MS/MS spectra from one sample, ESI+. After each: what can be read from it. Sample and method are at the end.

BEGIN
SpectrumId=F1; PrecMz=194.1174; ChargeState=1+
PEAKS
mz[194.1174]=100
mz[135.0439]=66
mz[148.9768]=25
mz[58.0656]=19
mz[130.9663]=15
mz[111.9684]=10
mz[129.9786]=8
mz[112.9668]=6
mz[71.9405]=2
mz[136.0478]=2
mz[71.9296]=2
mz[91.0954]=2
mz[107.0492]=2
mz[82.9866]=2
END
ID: Likely formula C11H16NO2 ([M]+, ion C11H16NO2+). RT = 8.7 min.
Ranked candidates for C11H16NO2 [M]+: (4-carboxyphenyl)methyl-trimethylazanium, C[N+](C)(C)Cc1ccc(C(=O)O)cc1 (53%); something else (47%)
Assigned peaks: 194.1174 = precursor; 135.0439 = C8H7O2+ (C3H9N lost); 58.0656 = C3H8N+

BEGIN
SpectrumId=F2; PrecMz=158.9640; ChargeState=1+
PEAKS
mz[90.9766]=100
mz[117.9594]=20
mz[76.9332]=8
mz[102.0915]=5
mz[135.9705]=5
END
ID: Likely inorganic or metal-containing ion. RT = 8.8 min

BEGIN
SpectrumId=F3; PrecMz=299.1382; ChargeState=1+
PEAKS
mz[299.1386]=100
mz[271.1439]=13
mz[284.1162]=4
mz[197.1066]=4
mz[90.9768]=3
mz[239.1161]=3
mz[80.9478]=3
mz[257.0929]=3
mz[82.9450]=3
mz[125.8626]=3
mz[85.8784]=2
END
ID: Ion formula probably C17H19N2O3+. RT = 8.8 min.
Ranked candidates for C17H18N2O3 [M+H]+: COC(=O)Cc1ccc(-n2nc(C)c3c2CCCC3=O)cc1 (9%); CC1(C)C2CCC1(c1nc3cc4c(cc3[nH]1)OCO4)C(=O)C2 (6%); something else (85%)
Assigned peaks: 299.1386 = precursor; 284.1162 = C16H16N2O3+•; 271.1439 = C16H19N2O2+ (CO lost); 257.0929 = C14H13N2O3+ (C3H6 lost); 197.1066 = C13H13N2+

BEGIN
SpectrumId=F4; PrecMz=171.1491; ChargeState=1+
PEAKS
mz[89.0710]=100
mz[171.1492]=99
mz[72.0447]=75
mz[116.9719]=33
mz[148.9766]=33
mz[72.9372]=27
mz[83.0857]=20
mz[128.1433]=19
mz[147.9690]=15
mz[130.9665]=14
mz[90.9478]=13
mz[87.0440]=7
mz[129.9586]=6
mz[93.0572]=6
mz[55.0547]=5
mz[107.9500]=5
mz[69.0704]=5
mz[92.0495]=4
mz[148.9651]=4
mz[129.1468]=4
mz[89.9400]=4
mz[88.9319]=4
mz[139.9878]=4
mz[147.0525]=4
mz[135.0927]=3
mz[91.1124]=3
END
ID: Tentatively 3-Cyclohexyl-1,1-dimethylurea, CN(C)C(=O)NC1CCCCC1 (C9H18N2O, [M+H]+). RT = 8.8 min.
Ranked candidates for C9H18N2O [M+H]+: 3-Cyclohexyl-1,1-dimethylurea, CN(C)C(=O)NC1CCCCC1 (58%); something else (42%)
Assigned peaks: 171.1492 = precursor; 128.1433 = C8H18N+ (HNCO lost); 92.0495 = C6H6N+ (C3H13NO lost); 89.0710 = C3H9N2O+ (C6H10 lost); 83.0857 = C6H11+ (C3H8N2O lost); 72.0447 = C3H6NO+ (C6H13N lost); 69.0704 = C5H9+; 55.0547 = C4H7+

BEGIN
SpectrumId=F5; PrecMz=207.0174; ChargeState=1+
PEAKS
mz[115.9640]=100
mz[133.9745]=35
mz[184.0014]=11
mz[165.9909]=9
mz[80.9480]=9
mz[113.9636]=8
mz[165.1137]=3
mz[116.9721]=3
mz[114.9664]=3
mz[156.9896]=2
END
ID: Likely inorganic or metal-containing ion. This scan alone may not settle the call. RT = 8.9 min

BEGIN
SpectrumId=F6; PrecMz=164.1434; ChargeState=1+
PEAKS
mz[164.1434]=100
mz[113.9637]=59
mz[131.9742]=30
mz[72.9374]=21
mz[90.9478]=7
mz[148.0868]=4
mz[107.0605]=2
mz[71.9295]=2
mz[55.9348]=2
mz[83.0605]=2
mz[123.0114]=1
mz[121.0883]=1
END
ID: Likely inorganic or metal-containing ion. RT = 8.9 min

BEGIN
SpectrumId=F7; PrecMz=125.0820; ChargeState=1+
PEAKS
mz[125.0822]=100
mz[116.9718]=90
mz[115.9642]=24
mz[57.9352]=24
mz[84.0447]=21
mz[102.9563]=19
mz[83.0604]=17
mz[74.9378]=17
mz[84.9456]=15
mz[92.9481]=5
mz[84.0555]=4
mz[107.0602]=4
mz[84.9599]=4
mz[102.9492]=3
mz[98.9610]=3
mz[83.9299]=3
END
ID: Ion formula probably C5H9N4+. RT = 8.9 min

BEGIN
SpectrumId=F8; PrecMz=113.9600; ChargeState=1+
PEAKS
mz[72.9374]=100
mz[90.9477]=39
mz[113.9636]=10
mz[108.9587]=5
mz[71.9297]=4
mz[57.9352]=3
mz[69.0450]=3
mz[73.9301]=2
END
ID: Likely inorganic or metal-containing ion. RT = 8.9 min

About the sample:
Species: Rattus
MS platform: Q Exactive
Preparation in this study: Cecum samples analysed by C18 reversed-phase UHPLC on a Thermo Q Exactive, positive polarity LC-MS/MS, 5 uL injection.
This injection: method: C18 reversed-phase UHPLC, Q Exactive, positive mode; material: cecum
Dataset: SEED - Rat Cecum
MassIVE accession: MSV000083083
